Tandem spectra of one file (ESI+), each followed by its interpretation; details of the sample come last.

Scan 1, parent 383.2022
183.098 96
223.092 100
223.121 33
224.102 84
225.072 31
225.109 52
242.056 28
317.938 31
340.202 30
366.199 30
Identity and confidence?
Not annotated. Observed at 77 s.

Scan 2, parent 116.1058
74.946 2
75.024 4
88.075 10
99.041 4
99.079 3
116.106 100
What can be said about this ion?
Losses from the precursor: NH3 to 99.079. Small ions: 88.075 C4H10NO+. Observed at 147 s.

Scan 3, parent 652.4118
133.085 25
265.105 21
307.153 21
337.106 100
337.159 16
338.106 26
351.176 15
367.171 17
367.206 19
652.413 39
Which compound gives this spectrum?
Ion formula probably C28H62NO15+. This spectrum alone may not be enough to confirm it. Observed at 187 s.

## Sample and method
Sample origin: Homo sapiens
MS platform: maXis
Preparation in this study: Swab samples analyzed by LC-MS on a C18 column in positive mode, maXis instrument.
Method: C18 column, positive mode, maXis
Material: skin swab, eye
Dataset: Surferbiome London
